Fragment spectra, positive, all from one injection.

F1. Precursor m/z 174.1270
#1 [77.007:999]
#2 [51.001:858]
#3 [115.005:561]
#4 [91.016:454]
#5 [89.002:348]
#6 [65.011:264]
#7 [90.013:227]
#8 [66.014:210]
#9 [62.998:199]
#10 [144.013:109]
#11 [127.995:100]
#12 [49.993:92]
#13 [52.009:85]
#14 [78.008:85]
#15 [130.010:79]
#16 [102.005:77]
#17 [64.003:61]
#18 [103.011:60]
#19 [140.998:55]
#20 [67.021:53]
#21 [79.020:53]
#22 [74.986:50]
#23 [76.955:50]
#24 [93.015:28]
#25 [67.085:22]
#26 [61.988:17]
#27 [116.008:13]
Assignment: The ion is C12H16N+. This scan alone may not settle the call. Much of the strong signal is not assigned to this ion. Retention 2.4 min.

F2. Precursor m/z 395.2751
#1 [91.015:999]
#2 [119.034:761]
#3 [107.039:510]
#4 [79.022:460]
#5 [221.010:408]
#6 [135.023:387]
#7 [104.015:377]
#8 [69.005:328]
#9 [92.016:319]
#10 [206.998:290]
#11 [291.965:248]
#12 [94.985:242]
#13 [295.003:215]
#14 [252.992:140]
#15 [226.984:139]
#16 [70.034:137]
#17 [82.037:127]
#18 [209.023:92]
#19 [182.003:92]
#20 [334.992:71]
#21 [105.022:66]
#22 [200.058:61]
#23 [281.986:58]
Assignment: Ion formula probably C23H39O5+. This scan alone may not settle the call. Much of the strong signal is not assigned to this ion. Retention 2.4 min.

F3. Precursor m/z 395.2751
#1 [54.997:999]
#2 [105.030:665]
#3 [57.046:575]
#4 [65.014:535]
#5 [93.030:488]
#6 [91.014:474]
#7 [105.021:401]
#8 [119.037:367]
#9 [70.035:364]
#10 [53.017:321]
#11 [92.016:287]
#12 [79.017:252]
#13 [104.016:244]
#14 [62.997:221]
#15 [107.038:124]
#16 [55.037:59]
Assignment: Ion formula probably C23H39O5+. This scan alone may not settle the call. Much of the strong signal is not assigned to this ion. Retention 2.4 min.

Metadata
Source: Antarctic bacteria
MS platform: Agilent QTOF
Preparation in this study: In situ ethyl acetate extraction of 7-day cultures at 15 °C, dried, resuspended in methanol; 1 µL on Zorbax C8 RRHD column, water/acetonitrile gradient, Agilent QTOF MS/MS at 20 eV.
Run details: medium: IMA
Data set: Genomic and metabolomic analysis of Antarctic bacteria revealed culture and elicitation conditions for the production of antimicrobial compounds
